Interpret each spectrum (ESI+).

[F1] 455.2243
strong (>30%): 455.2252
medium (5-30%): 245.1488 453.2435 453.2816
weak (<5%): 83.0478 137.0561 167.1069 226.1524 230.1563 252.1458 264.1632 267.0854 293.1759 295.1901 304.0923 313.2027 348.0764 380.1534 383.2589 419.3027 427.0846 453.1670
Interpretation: Ion formula C21H36NaO9+; adduct and structure open. This ion alone may not settle the call. Observed at 262 s.

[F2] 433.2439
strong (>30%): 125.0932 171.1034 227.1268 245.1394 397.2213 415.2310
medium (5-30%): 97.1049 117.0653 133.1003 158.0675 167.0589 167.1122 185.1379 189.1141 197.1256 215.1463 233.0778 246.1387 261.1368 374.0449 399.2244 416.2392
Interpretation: Ion formula C21H37O9+; adduct and structure open. This scan alone may not settle the call. Observed at 262 s.

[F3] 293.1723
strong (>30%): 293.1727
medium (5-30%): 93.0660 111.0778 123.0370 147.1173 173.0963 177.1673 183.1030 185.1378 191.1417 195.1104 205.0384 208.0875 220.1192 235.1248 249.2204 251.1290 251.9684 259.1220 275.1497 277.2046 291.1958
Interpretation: Ion formula probably C17H25O4+. This scan alone may not settle the call. Much of the strong signal is not assigned to this ion. Observed at 263 s.

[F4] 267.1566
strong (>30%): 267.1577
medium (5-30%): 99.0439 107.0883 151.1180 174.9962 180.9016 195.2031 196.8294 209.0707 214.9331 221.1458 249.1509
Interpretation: Ion formula C13H24NaO4+; adduct and structure open. This scan alone may not settle the call. Much of the strong signal is not assigned to this ion. Observed at 263 s.

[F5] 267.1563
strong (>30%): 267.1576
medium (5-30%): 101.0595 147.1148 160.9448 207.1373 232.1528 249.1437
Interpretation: Likely formula C13H24O4 ([M+Na]+, ion C13H24NaO4+). Likely class: Fatty Acyls. Observed at 264 s.
Peak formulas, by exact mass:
267.1576 precursor
249.1437 C13H22NaO3+ (loss of H2O)
207.1373 C13H19O2+ (loss of H5NaO2)
101.0595 C5H9O2+
Possible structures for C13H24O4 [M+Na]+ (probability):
43% 1,4-Nonanediol diacetate, CCCCCC(CCCOC(C)=O)OC(C)=O
6% 2-acetyloxynonyl acetate, CCCCCCCC(COC(C)=O)OC(C)=O
51% something else

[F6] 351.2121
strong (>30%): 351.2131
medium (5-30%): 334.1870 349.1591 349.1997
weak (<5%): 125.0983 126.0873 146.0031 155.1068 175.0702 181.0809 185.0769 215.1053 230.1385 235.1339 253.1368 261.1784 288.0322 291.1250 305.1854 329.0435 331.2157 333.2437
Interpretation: Ion formula probably C18H32NaO5+. This ion alone may not settle the call. Observed at 265 s.

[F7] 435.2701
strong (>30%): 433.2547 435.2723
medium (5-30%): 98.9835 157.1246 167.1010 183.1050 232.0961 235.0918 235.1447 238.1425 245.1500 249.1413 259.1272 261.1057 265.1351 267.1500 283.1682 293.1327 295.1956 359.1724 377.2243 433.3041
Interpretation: Ion formula probably C25H39O6+. This scan alone may not settle the call. Observed at 265 s.

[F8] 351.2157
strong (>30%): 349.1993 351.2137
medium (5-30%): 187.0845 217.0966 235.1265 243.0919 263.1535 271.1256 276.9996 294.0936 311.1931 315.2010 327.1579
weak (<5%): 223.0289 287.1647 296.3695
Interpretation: Ion formula probably C20H31O5+. This scan alone may not settle the call. Observed at 266 s.

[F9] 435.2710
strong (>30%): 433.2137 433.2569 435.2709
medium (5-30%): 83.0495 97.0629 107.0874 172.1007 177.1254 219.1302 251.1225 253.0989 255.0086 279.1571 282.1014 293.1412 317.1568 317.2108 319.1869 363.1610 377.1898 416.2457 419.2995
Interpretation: Ion formula probably C25H39O6+. This scan alone may not settle the call. Observed at 267 s.

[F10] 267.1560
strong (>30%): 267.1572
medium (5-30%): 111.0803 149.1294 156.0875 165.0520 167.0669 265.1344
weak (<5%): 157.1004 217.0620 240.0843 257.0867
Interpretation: Ion formula probably C13H24NaO4+. This scan alone may not settle the call. Observed at 268 s.
Peak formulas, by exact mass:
267.1572 precursor
167.0669 C7H12NaO3+
165.0520 C7H10NaO3+
157.1004 C12H13+
111.0803 C7H11O+

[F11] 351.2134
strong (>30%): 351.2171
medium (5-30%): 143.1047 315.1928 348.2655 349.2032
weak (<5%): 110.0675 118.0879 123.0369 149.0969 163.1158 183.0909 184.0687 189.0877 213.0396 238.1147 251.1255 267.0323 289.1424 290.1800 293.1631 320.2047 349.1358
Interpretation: Ion formula probably C20H31O5+. This scan alone may not settle the call. Observed at 269 s.

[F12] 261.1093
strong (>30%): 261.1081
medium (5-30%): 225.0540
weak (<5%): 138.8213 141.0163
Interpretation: Ion formula probably C13H18NaO4+. Observed at 269 s.

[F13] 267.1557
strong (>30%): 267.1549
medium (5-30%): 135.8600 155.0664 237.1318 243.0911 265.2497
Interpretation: Ion formula probably C13H24NaO4+. This scan alone may not settle the call. Observed at 270 s.

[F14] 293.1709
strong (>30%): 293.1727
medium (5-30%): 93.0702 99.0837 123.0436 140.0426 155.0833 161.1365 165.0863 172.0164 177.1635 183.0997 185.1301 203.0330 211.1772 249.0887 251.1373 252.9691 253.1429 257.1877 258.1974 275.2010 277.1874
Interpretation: Ion formula probably C15H26NaO4+. This scan alone may not settle the call. Observed at 272 s.

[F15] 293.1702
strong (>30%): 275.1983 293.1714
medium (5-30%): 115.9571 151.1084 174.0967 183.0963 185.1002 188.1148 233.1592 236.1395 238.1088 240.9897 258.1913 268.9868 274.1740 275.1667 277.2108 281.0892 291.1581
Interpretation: Ion formula probably C15H26NaO4+. This scan alone may not settle the call. Much of the strong signal is not assigned to this ion. Observed at 273 s.

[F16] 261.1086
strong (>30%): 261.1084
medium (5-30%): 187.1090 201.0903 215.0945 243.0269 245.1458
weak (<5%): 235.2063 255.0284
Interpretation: Ion formula probably C13H18NaO4+. Observed at 275 s.

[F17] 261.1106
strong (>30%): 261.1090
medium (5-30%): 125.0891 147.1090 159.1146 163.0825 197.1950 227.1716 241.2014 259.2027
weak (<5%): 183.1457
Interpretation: Ion formula probably C13H18NaO4+. This scan alone may not settle the call. Observed at 276 s.

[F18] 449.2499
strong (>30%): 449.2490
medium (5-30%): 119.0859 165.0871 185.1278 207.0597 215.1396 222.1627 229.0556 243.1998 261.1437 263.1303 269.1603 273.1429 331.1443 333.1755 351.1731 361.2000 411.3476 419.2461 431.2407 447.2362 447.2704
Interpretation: Neutral losses: H2O to 431.2407. Low-mass fragments fit 119.0859 C9H11+. No confident formula. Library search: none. Observed at 278 s.

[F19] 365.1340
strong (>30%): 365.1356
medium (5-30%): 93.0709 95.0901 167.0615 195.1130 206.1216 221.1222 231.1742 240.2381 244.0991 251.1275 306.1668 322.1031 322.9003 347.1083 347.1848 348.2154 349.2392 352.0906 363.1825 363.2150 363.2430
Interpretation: Ion formula probably C20H22NaO5+. This ion alone may not settle the call. Observed at 279 s.

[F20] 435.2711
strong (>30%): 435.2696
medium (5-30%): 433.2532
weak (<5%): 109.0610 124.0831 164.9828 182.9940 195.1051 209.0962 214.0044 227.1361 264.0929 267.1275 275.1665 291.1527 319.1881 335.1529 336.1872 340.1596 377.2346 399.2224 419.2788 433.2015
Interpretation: Ion formula probably C25H39O6+. This scan alone may not settle the call. Observed at 279 s.

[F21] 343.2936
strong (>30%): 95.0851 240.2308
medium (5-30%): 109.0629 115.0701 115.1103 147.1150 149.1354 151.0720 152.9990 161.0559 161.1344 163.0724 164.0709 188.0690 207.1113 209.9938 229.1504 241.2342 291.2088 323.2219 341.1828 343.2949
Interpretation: Ion formula probably C19H39N2O3+. Much of the strong signal is not assigned to this ion. Observed at 280 s.

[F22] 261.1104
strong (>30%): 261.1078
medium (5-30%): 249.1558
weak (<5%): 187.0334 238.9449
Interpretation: Ion formula probably C13H18NaO4+. This scan alone may not settle the call. Observed at 280 s.

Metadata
Mass spectrometer: maXis
Run details: run type: blank
Study: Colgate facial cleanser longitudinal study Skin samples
